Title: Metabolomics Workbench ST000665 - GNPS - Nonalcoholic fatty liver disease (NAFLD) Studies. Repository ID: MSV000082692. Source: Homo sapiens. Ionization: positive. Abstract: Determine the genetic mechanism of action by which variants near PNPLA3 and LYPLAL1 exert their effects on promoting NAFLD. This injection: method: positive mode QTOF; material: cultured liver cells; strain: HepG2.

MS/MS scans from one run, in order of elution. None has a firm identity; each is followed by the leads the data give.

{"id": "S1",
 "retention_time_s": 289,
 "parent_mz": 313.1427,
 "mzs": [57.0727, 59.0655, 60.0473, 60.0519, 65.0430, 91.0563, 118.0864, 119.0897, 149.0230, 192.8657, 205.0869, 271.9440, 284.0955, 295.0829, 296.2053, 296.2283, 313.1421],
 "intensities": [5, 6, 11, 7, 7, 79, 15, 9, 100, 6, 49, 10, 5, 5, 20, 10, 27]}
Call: Tentatively Benzyl butyl phthalate, CCCCOC(=O)c1ccccc1C(=O)OCc1ccccc1 or a related isomer (C19H20O4, [M+H]+). The call may need more than this one scan.
Annotated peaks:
  313.1421 C19H21O4+ precursor
  205.0869 C12H13O3+
  149.0230 C8H5O3+
Chance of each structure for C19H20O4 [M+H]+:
  Benzyl butyl phthalate, CCCCOC(=O)c1ccccc1C(=O)OCc1ccccc1 0.54
  something else 0.46

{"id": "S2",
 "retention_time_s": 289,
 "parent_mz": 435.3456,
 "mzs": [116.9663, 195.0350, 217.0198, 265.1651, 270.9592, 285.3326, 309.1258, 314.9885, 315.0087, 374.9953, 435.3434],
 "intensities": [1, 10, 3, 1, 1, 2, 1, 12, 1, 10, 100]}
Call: Tentative composition C25H48NaO4+. Another ion of the same compound would help confirm this.

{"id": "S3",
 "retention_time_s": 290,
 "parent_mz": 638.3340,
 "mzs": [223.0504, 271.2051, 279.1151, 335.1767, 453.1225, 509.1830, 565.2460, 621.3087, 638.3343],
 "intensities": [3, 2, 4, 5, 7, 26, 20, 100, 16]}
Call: Tentative composition C33H54NO7P2+.
Annotated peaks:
  638.3343 C33H54NO7P2+ precursor
  621.3087 C33H51O7P2+ (loss of NH3)
  565.2460 C29H43O7P2+ (loss of C4H11N)
  509.1830 C25H35O7P2+
  453.1225 C21H27O7P2+
Chance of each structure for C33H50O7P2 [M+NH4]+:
  CC(C)(C)c1ccc(OP2OCC3(CO2)COP(=O)(Oc2ccc(C(C)(C)C)cc2C(C)(C)C)OC3)c(C(C)(C)C)c1 0.39
  something else 0.61

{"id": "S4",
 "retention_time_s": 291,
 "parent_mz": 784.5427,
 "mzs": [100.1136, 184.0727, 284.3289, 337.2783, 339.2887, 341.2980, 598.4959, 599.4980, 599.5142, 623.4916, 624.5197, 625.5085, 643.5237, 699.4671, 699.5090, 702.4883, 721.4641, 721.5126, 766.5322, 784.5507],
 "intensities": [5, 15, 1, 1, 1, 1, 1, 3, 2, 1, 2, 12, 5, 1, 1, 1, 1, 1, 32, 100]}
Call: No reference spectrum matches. No formula scored well. Mass differences fit H2O to 766.5322, C2H8NO4P to 643.5237.

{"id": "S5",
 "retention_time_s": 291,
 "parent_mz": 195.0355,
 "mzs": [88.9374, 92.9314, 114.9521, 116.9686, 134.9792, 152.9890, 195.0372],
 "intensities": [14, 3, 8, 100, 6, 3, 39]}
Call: Likely inorganic or metal-containing ion.

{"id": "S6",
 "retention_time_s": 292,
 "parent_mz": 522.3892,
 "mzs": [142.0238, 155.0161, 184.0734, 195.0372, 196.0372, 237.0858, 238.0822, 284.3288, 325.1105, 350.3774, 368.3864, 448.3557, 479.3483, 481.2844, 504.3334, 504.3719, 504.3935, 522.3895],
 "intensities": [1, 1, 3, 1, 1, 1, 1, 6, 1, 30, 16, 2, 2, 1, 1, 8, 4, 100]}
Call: A weak lead: LPE O-22:1, C27H56NO6P, [M+H]+. This scan alone may not settle the call.
Annotated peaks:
  522.3895 C27H57NO6P+ precursor
  479.3483 C25H52O6P+ (loss of C2H5N)
  448.3557 C24H51NO4P+ (loss of C3H6O2)
  368.3864 C24H50NO+
  350.3774 C24H48N+
  184.0734 C5H15NO4P+

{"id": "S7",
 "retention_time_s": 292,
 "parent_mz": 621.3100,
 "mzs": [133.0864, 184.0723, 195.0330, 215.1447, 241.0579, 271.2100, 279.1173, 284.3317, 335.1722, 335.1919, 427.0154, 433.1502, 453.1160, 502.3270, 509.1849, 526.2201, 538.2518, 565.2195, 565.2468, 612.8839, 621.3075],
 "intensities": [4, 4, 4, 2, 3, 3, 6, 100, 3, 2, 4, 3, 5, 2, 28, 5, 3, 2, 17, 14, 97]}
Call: Tentative composition C33H51O7P2+. This scan alone may not settle the call.

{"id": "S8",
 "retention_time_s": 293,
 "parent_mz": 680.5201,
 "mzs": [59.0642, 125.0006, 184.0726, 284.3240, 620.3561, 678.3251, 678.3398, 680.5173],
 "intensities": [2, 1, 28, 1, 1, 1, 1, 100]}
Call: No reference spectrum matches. Ranked ion formulas (unconfirmed): C36H75NO8P+ (score 0.29, explains 58%).

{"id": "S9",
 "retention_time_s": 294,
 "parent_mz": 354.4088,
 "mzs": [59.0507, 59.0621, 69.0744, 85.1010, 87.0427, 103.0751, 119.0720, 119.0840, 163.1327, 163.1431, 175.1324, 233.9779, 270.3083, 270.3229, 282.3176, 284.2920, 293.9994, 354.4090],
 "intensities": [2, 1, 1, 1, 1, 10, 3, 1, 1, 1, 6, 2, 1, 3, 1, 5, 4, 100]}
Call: Tentative composition C24H52N+. This scan alone may not settle the call.

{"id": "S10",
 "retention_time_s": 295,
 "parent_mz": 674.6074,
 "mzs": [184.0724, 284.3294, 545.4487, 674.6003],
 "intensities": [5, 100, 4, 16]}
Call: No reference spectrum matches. Ranked ion formulas (unconfirmed): C43H80NO4+ (score 0.61, explains 68%).

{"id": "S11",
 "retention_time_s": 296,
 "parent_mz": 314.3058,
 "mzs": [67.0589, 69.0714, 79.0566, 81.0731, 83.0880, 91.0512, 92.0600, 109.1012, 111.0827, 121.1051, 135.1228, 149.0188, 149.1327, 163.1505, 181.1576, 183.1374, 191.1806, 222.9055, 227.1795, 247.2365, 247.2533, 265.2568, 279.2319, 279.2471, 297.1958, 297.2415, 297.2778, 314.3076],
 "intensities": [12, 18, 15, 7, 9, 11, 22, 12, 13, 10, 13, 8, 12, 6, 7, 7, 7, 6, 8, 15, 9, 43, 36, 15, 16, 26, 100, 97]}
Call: The ion is C19H40NO2+. This scan alone may not settle the call.

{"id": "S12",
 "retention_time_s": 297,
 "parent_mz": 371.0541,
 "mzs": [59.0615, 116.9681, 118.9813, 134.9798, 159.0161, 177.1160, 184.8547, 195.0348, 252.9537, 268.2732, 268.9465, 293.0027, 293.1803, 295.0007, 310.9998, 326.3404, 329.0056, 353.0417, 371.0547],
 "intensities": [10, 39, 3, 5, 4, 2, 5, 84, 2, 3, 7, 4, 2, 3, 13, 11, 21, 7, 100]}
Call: Likely metal adduct ion.

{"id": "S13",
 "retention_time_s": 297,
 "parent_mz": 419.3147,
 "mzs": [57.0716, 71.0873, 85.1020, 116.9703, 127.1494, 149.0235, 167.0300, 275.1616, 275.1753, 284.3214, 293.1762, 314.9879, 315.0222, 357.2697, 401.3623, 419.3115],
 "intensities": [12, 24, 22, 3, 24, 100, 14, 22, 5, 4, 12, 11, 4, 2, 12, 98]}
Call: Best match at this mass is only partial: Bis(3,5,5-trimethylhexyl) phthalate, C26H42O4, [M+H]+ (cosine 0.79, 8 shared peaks). Ranked ion formulas (unconfirmed): C26H43O4+ (score 0.51, explains 41%). If right, neutral C26H42O4, [M+H]+. Assuming C26H43O4+: main product ions: 293.1762 C17H25O4+, 149.0235 C8H5O3+, 127.1494 C9H19+, 85.1020 C6H13+.

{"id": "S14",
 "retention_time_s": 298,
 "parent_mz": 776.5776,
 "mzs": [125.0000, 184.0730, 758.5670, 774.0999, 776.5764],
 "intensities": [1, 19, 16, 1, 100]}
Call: A weak lead: PC O-34:2;O2, C42H82NO9P, [M+H]+.
Annotated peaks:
  776.5764 C42H83NO9P+ precursor
  758.5670 C42H81NO8P+ (loss of H2O)
  184.0730 C5H15NO4P+

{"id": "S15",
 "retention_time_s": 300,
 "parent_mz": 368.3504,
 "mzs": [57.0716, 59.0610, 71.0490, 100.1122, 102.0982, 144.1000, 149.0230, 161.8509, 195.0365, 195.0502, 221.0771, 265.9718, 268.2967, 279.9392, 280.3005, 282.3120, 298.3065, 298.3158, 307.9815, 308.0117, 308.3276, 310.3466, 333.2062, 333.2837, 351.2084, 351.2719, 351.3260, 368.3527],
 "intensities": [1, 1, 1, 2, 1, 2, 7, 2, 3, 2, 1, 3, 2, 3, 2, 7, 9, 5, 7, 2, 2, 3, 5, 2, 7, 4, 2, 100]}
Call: Tentative composition C23H46NO2+.

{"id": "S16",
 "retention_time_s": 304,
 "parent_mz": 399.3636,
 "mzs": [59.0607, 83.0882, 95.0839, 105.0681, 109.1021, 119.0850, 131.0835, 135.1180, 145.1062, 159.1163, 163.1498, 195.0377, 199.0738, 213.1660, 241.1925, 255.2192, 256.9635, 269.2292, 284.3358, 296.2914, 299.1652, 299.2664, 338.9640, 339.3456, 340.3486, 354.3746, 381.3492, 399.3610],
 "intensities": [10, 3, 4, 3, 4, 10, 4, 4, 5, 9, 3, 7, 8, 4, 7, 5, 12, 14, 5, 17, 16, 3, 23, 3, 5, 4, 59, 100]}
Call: The ion is C28H47O+. This scan alone may not settle the call.

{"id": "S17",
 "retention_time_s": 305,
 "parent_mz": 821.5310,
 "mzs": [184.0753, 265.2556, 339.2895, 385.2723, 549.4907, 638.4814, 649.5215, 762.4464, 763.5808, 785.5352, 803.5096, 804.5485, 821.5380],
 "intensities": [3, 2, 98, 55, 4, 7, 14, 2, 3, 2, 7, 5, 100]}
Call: Tentative composition C46H78O10P+.
Annotated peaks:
  821.5380 C46H78O10P+ precursor
  339.2895 C21H39O3+

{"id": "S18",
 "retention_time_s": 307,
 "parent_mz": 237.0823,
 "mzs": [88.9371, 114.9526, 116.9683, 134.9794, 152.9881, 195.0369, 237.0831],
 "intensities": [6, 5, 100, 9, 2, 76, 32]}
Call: Reads as calcium adduct ion (CaC8H21O3S+).

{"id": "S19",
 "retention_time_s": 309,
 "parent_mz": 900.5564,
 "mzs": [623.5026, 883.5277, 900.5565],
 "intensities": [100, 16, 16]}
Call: Likely formula C47H79O13P ([M+NH4]+, ion C47H83NO13P+).
Annotated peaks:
  900.5565 C47H83NO13P+ precursor
  883.5277 C47H80O13P+ (loss of NH3)
